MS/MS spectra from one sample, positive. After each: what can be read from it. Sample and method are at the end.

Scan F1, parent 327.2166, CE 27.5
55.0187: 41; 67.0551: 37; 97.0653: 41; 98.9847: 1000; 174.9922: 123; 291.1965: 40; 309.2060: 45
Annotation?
Likely formula C18H30O5 ([M+H]+, ion C18H31O5+). Some main peaks are unassigned, so the spectrum may be mixed.

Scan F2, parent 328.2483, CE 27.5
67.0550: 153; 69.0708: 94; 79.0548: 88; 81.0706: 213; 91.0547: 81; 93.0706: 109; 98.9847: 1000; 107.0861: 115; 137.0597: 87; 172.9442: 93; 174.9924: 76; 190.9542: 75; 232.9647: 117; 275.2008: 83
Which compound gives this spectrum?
Likely formula C18H30O4 ([M+NH4]+, ion C18H34NO4+). Some main peaks are unassigned, so the spectrum may be mixed.

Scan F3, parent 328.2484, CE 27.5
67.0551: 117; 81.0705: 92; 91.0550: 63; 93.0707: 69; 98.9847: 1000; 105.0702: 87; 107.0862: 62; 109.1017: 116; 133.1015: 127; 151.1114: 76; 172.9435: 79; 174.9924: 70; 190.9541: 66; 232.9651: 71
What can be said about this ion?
Likely formula C18H30O4 ([M+NH4]+, ion C18H34NO4+). Some main peaks are unassigned, so the spectrum may be mixed.

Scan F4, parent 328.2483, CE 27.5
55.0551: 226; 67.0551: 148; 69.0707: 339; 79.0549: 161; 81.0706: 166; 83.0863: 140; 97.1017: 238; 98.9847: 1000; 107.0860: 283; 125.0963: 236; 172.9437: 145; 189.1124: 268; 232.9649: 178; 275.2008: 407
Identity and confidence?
The ion is C18H34NO4+.
Peak assignments: 55.0551 C4H7+; 67.0551 C5H7+; 69.0707 C5H9+; 79.0549 C6H7+; 81.0706 C6H9+; 83.0863 C6H11+; 97.1017 C7H13+; 107.0860 C8H11+; 125.0963 C8H13O+; 189.1124 C9H17O4+; 275.2008 C18H27O2+ loss of 2 H2O + NH3

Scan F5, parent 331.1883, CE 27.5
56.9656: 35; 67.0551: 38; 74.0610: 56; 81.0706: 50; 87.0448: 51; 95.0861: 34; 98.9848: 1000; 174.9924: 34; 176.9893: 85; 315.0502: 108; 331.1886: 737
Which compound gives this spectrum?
Best ion formula, uncertain: C18H28NaO4+.
Peak assignments: 81.0706 C6H9+; 87.0448 C4H7O2+; 331.1886 C18H28NaO4+ precursor

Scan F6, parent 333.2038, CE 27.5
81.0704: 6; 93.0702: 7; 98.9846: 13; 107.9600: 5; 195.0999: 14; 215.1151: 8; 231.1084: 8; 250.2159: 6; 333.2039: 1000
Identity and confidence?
Best ion formula, uncertain: C18H30NaO4+.
Peak assignments: 81.0704 C6H9+; 93.0702 C7H9+; 195.0999 C9H16NaO3+; 333.2039 C18H30NaO4+ precursor

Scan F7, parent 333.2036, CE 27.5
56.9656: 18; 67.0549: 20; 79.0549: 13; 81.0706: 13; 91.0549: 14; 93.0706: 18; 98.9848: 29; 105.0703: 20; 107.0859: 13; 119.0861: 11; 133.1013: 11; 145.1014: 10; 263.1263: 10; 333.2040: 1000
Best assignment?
Best ion formula, uncertain: C18H30NaO4+. This spectrum alone may not be enough to confirm it.
Peak assignments: 67.0549 C5H7+; 79.0549 C6H7+; 81.0706 C6H9+; 91.0549 C7H7+; 93.0706 C7H9+; 105.0703 C8H9+; 107.0859 C8H11+; 119.0861 C9H11+; 133.1013 C10H13+; 145.1014 C11H13+; 263.1263 C13H20NaO4+ loss of C5H10; 333.2040 C18H30NaO4+ precursor

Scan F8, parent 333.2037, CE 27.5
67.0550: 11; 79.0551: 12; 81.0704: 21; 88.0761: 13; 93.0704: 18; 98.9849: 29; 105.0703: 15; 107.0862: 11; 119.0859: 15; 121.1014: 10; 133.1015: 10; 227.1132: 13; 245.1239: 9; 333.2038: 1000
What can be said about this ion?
Fragments with one fitting formula: 133.1015 C10H13+, 121.1014 C9H13+, 119.0859 C9H11+, 107.0862 C8H11+, 105.0703 C8H9+, 93.0704 C7H9+, 88.0761 C4H10NO+, 81.0704 C6H9+. No formula scored well. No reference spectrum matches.

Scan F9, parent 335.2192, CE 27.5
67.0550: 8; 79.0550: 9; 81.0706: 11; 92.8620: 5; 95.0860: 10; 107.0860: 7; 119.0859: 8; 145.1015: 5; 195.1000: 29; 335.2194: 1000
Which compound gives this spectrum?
Best ion formula, uncertain: C18H32NaO4+.
Peak assignments: 67.0550 C5H7+; 79.0550 C6H7+; 81.0706 C6H9+; 95.0860 C7H11+; 107.0860 C8H11+; 119.0859 C9H11+; 145.1015 C11H13+; 195.1000 C9H16NaO3+; 335.2194 C18H32NaO4+ precursor

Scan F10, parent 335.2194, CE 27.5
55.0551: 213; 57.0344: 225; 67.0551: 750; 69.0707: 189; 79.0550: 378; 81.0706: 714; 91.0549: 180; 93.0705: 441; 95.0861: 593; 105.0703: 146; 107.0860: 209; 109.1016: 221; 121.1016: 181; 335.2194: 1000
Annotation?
Likely formula C18H32O4 ([M+Na]+, ion C18H32NaO4+).
Peak assignments: 55.0551 C4H7+; 57.0344 C3H5O+; 67.0551 C5H7+; 69.0707 C5H9+; 79.0550 C6H7+; 81.0706 C6H9+; 91.0549 C7H7+; 93.0705 C7H9+; 95.0861 C7H11+; 105.0703 C8H9+; 107.0860 C8H11+; 109.1016 C8H13+; 121.1016 C9H13+; 335.2194 C18H32NaO4+ precursor

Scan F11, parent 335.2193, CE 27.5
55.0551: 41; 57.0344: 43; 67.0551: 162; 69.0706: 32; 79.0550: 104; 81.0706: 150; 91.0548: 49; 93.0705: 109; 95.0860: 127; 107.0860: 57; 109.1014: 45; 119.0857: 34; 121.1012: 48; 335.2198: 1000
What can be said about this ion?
Likely formula C18H32O4 ([M+Na]+, ion C18H32NaO4+).
Peak assignments: 55.0551 C4H7+; 57.0344 C3H5O+; 67.0551 C5H7+; 69.0706 C5H9+; 79.0550 C6H7+; 81.0706 C6H9+; 91.0548 C7H7+; 93.0705 C7H9+; 95.0860 C7H11+; 107.0860 C8H11+; 109.1014 C8H13+; 119.0857 C9H11+; 121.1012 C9H13+; 335.2198 C18H32NaO4+ precursor

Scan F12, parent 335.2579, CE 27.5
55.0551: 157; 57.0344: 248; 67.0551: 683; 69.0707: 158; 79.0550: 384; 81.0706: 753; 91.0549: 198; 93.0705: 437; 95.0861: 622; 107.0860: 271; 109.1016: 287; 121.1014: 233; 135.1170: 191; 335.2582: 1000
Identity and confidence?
A weak lead: MG 18:3, C21H36O4, [M+H-H2O]+.
Peak assignments: 55.0551 C4H7+; 57.0344 C3H5O+; 67.0551 C5H7+; 69.0707 C5H9+; 79.0550 C6H7+; 81.0706 C6H9+; 91.0549 C7H7+; 93.0705 C7H9+; 95.0861 C7H11+; 107.0860 C8H11+; 109.1016 C8H13+; 121.1014 C9H13+; 135.1170 C10H15+; 335.2582 C21H35O3+ precursor

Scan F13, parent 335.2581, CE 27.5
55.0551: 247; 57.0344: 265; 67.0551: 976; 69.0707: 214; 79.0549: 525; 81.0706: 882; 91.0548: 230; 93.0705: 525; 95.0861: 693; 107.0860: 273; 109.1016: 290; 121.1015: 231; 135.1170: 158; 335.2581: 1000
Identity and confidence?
A weak lead: MG 18:3, C21H36O4, [M+H-H2O]+.
Peak assignments: 55.0551 C4H7+; 57.0344 C3H5O+; 67.0551 C5H7+; 69.0707 C5H9+; 79.0549 C6H7+; 81.0706 C6H9+; 91.0548 C7H7+; 93.0705 C7H9+; 95.0861 C7H11+; 107.0860 C8H11+; 109.1016 C8H13+; 121.1015 C9H13+; 135.1170 C10H15+; 335.2581 C21H35O3+ precursor

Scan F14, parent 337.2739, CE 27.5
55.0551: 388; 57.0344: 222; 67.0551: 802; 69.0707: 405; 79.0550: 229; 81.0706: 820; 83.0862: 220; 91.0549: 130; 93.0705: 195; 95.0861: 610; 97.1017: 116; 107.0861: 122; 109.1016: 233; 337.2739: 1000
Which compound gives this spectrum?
Probably MG 18:2, C21H38O4, as [M+H-H2O]+.
Peak assignments: 55.0551 C4H7+; 57.0344 C3H5O+; 67.0551 C5H7+; 69.0707 C5H9+; 79.0550 C6H7+; 81.0706 C6H9+; 83.0862 C6H11+; 91.0549 C7H7+; 93.0705 C7H9+; 95.0861 C7H11+; 97.1017 C7H13+; 107.0861 C8H11+; 109.1016 C8H13+; 337.2739 C21H37O3+ precursor

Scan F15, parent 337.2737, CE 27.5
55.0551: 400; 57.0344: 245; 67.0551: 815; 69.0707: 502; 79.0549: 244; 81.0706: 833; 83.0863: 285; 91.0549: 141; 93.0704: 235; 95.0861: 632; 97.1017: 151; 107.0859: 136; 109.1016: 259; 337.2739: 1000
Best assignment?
Probably MG 18:2, C21H38O4, as [M+H-H2O]+.
Peak assignments: 55.0551 C4H7+; 57.0344 C3H5O+; 67.0551 C5H7+; 69.0707 C5H9+; 79.0549 C6H7+; 81.0706 C6H9+; 83.0863 C6H11+; 91.0549 C7H7+; 93.0704 C7H9+; 95.0861 C7H11+; 97.1017 C7H13+; 107.0859 C8H11+; 109.1016 C8H13+; 337.2739 C21H37O3+ precursor

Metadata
Species named by the depositors: Phyllostachys edulis
Mass spectrometer: Q Exactive
Dataset: Reference metabolome of Phyllostachys edulis, several tissues, redundant spectra removed
